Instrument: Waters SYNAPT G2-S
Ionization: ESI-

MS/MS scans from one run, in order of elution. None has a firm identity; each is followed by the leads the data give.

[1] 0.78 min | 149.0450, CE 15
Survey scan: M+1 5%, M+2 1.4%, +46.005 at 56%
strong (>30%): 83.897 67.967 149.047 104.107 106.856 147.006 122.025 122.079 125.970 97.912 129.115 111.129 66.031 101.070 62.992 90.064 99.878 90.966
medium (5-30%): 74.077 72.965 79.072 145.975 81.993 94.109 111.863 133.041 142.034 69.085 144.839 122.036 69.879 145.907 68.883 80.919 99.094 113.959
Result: Ion formula probably C5H9O5-. This scan alone may not settle the call. Much of the strong signal is not assigned to this ion.

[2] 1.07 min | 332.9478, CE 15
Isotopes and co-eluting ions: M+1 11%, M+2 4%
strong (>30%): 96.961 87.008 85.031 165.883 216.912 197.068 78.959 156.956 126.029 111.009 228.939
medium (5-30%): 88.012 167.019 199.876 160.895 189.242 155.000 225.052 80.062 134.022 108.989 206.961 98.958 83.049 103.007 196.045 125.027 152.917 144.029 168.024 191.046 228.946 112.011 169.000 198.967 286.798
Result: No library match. No confident formula.

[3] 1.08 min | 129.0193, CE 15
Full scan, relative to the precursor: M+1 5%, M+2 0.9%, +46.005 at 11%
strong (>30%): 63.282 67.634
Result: The ion is C5H5O4-. This scan alone may not settle the call. Much of the strong signal is not assigned to this ion.

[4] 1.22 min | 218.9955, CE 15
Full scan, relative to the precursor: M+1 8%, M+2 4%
strong (>30%): 124.016 123.008
medium (5-30%): 139.041 [C7H7O3-] 95.016 160.059 79.958 97.032 177.136 126.019 63.015 75.011 93.034 [C6H5O-]
weak (<5%): 162.048 119.052 115.040 [C5H7O3-]
Result: C7H7O6S-; most likely C7H8O6S as [M-H]-. No structure assigned.
Structure candidates for C7H8O6S [M-H]-, most likely first: (4-hydroxy-2-methoxyphenyl) hydrogen sulfate, COc1cc(O)ccc1OS(=O)(=O)O: 0.14; COc1cc(OS(=O)(=O)O)ccc1O (in silico): 0.09; not listed: 0.77

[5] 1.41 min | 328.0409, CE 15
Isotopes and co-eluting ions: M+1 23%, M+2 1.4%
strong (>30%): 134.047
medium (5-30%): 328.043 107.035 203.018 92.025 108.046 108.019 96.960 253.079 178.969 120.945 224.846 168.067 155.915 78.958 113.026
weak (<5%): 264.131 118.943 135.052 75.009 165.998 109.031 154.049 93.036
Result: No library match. No confident formula.

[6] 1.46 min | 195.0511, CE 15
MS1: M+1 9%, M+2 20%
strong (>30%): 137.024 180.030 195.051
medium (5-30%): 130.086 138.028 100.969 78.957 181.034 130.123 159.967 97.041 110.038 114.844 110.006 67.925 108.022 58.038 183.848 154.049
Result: The ion is C7H7N4O3-. This scan alone may not settle the call.

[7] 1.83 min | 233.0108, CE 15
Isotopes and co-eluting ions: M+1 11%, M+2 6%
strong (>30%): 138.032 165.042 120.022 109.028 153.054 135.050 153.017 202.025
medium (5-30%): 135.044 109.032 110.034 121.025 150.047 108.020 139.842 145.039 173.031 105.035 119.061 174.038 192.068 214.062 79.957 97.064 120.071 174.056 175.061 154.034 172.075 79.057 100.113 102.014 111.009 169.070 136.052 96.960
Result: The ion is C8H9O6S-. This scan alone may not settle the call. Much of the strong signal is not assigned to this ion.

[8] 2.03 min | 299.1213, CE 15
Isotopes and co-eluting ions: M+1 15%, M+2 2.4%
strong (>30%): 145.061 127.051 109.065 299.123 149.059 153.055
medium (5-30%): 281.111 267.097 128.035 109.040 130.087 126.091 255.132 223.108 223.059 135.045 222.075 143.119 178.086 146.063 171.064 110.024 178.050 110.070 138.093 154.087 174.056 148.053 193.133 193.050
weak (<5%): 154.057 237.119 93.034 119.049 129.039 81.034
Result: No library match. No confident formula. Mass differences fit H2O to 281.111, CH4O to 267.097, CO2 to 255.132.
